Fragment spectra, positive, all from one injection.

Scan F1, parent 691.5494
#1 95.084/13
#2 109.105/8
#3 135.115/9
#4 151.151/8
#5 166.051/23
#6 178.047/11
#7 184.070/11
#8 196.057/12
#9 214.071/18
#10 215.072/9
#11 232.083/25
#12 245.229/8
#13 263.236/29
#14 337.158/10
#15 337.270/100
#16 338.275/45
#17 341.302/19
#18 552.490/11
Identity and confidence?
Ion formula probably C42H75O7+. This scan alone may not settle the call. Elutes at 7.9 min.

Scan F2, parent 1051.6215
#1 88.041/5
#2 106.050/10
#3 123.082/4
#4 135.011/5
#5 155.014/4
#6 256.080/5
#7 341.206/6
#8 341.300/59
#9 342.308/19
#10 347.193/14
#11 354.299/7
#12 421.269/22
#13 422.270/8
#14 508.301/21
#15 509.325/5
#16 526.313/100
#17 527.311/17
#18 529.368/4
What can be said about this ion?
Ion formula C48H97N2O18P2+; adduct and structure open. Elutes at 7.9 min.

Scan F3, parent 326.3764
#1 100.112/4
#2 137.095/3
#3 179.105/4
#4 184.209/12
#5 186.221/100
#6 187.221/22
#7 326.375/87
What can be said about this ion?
Candidate ion formulas, none certain: C22H48N+, score 0.70. Under C22H48N+: main product ions: 186.221 C12H28N+, 100.112 C6H14N+. Elutes at 7.9 min.

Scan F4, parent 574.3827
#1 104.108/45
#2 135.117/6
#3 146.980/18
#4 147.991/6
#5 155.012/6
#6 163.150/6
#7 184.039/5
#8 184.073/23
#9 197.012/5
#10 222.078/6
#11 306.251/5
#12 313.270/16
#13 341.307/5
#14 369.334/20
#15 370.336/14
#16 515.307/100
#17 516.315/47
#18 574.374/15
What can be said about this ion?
Ion formula C28H58NNaO7P+; adduct and structure open. Elutes at 8.0 min.

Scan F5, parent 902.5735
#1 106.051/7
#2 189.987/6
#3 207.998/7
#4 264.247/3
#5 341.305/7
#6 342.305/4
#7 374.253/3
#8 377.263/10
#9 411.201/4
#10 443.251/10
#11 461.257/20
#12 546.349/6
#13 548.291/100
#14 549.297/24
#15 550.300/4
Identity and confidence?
Ion formula probably C47H85NO13P+. This scan alone may not settle the call. Elutes at 8.0 min.

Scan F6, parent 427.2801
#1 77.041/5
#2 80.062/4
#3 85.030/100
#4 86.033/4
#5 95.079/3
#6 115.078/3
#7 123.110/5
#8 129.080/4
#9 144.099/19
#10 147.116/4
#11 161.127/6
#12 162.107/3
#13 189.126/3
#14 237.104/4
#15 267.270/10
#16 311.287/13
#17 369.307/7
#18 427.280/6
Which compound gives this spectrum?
Ion formula probably C25H40NaO4+. This ion alone may not settle the call. Some main peaks are unassigned, so the spectrum may be mixed. Elutes at 8.0 min.

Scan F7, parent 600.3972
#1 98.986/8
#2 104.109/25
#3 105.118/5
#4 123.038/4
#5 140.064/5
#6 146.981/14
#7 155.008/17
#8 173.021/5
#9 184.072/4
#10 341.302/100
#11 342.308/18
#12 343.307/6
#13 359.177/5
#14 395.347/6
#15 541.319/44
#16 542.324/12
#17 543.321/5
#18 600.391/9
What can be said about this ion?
Ion formula C30H60NNaO7P+; adduct and structure open. This scan alone may not settle the call. Elutes at 8.1 min.

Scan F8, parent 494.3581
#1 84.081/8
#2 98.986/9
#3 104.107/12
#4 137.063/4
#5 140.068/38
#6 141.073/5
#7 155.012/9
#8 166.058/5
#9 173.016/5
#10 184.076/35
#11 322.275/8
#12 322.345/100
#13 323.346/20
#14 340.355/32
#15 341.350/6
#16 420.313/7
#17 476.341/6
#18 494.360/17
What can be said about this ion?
Ion formula C25H53NO6P+; adduct and structure open. This scan alone may not settle the call. Elutes at 8.1 min.

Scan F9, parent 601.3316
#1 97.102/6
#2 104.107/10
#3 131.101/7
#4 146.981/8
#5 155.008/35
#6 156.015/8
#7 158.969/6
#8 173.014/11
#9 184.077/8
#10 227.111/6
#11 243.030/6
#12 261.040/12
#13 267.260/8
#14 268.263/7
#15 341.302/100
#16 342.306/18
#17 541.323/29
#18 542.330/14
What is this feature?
Ion formula C27H54O12P+; adduct and structure open. This scan alone may not settle the call. Elutes at 8.1 min.

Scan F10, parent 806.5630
#1 146.982/32
#2 184.073/100
#3 185.076/4
#4 401.283/4
#5 449.287/5
#6 453.234/9
#7 453.301/10
#8 621.483/12 (C34H70O7P+)
#9 622.489/6
#10 623.512/8
#11 624.502/4 (C40H66NO4+)
#12 625.514/5
#13 745.480/7
#14 746.470/5
#15 747.496/9 (C43H72O8P+)
#16 749.508/4 (C43H74O8P+)
#17 804.542/10
#18 806.568/21 (C46H81NO8P+ precursor)
Annotation?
C46H81NO8P+; most likely C46H80NO8P as [M+H]+. No structure assigned. Likely class: Glycerophospholipids. Elutes at 8.2 min.

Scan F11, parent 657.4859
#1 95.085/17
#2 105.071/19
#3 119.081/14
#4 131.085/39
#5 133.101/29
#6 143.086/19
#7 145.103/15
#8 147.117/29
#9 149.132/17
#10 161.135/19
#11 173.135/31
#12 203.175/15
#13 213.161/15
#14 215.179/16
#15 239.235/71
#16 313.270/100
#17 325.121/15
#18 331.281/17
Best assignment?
Ion formula C44H65O4+; adduct and structure open. This scan alone may not settle the call. Elutes at 8.2 min.

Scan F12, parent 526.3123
#1 88.039/5 (C3H6NO2+)
#2 95.088/4
#3 98.986/11
#4 106.049/6
#5 109.100/6
#6 123.115/3
#7 155.010/14
#8 173.021/13 (C3H10O6P+)
#9 184.071/19
#10 241.016/3
#11 260.051/3
#12 341.304/100 (C21H41O3+)
#13 342.307/29
#14 354.296/12
#15 405.223/3
#16 421.265/5
What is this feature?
A weak lead: LPS 18:0, C24H48NO9P, [M+H]+. Elutes at 8.2 min.

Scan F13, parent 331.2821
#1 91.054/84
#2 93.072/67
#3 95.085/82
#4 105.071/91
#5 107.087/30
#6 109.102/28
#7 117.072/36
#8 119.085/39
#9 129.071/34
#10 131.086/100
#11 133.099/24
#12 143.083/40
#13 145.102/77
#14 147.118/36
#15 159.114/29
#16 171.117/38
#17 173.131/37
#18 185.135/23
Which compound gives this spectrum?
Ion formula C19H39O4+; adduct and structure open. This scan alone may not settle the call. Elutes at 8.2 min.

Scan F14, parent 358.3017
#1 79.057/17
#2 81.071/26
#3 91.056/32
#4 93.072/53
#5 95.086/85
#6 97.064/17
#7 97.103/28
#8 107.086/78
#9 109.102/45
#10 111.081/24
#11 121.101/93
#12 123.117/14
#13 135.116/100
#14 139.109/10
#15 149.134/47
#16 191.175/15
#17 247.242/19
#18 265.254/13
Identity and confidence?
Ion formula C21H41O4+; adduct and structure open. Likely class: Glycerolipids. What was isolated is the M+1 isotope of that ion. Elutes at 8.3 min.

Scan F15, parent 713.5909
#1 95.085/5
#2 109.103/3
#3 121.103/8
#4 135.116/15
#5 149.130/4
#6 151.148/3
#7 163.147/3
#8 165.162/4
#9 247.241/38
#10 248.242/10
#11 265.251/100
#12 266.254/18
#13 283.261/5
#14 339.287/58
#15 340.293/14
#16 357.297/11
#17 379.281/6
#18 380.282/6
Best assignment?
Ion formula C42H81O8+; adduct and structure open. This scan alone may not settle the call. Elutes at 8.4 min.

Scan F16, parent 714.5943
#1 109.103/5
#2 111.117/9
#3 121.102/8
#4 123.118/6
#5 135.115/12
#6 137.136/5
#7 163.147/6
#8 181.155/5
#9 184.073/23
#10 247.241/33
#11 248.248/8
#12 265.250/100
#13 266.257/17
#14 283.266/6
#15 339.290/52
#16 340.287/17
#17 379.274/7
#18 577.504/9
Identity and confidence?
Ion formula probably C42H81O8+. What was isolated is the M+1 isotope of that ion. Elutes at 8.5 min.

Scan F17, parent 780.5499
#1 86.097/7 (C5H12N+)
#2 146.981/89 (C2H5NaO4P+)
#3 164.992/5 (C2H7NaO5P+)
#4 184.072/50
#5 465.235/5
#6 575.501/29
#7 576.503/12
#8 577.510/3
#9 595.468/4
#10 597.483/83
#11 598.487/30
#12 599.492/9
#13 719.460/3
#14 721.476/74 (C39H71NaO8P+)
#15 722.479/31
#16 723.483/11
#17 778.533/5
#18 780.550/100 (C42H80NNaO8P+ precursor)
Identity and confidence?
A weak lead: PC 34:2, C42H80NO8P, [M+Na]+. Elutes at 8.7 min.

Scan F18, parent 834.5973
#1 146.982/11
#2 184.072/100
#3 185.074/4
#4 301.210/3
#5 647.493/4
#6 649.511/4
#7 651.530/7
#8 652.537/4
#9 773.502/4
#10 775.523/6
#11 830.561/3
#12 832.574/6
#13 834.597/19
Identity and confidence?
Ion formula probably C48H85NO8P+. Elutes at 8.7 min.

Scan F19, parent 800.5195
#1 86.098/6
#2 103.074/5
#3 146.982/35 (C2H5NaO4P+)
#4 184.073/100
#5 269.223/5
#6 341.151/6
#7 595.465/14
#8 599.495/6
#9 617.449/36
#10 618.450/11
#11 621.480/46
#12 741.461/16
#13 742.440/10 (C40H66NNaO8P+)
#14 743.442/7
#15 744.481/5
#16 745.473/33
#17 796.523/5
#18 800.516/22 (C44H76NNaO8P+ precursor)
Which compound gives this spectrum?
Ion formula probably C44H76NNaO8P+. Elutes at 8.8 min.

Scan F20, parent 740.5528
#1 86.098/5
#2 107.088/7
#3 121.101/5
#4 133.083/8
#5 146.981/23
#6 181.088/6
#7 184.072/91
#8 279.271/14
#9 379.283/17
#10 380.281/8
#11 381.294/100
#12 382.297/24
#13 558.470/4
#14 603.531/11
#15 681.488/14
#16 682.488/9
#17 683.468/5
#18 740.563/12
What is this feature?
Ion formula probably C42H79NO7P+. Elutes at 8.8 min.

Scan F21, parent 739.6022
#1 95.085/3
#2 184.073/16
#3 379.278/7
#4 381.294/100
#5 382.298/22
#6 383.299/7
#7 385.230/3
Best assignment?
Ion formula C42H84NaO8+; adduct and structure open. This scan alone may not settle the call. Elutes at 8.9 min.

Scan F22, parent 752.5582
#1 86.091/8
#2 89.062/7
#3 103.074/7
#4 146.982/7
#5 147.104/11 (C10H13N+•)
#6 177.103/6
#7 184.073/100
#8 205.134/7
#9 213.105/7
#10 269.220/7
#11 307.301/6 (C21H39O+)
#12 325.162/7
#13 361.228/9
#14 361.272/10 (C23H37O3+)
#15 363.281/8
#16 389.303/11 (C25H41O3+)
#17 392.293/7
#18 695.531/9
Annotation?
Ion formula probably C43H79NO7P+. Elutes at 9.0 min.

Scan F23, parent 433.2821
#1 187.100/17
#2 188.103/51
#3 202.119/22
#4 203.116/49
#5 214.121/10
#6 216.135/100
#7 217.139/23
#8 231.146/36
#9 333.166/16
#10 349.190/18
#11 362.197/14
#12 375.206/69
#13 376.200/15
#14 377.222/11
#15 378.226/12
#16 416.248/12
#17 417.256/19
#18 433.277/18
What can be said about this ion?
Ion formula C28H37N2O2+; adduct and structure open. This scan alone may not settle the call. Some main peaks are unassigned, so the spectrum may be mixed. Elutes at 9.1 min.

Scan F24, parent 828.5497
#1 146.981/12 (C2H5NaO4P+)
#2 184.072/100
#3 185.073/5
#4 645.480/10
#5 646.488/5
#6 647.493/3
#7 769.479/4 (C43H71NaO8P+)
#8 770.484/3
#9 828.558/7 (C46H80NNaO8P+ precursor)
What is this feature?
Ion formula probably C46H80NNaO8P+. Likely class: Glycerophospholipids. Elutes at 9.2 min.

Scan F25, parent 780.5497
#1 146.982/16 (C2H5NaO4P+)
#2 184.072/100
#3 575.509/3
#4 597.482/8
#5 721.472/8
#6 780.551/10 (C42H80NNaO8P+ precursor)
What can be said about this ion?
Ion formula probably C42H80NNaO8P+. Likely class: Glycerophospholipids. Elutes at 9.3 min.

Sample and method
Organism or sample type: Mus musculus
MS platform: maXis 4G
Preparation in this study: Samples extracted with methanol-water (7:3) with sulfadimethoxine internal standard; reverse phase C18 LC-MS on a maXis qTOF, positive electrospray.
This injection: treatment: glycocholic acid gavage; extract: methanol-water (7:3); material: stomach
Dataset: Bile acids gavage experiment
Accession: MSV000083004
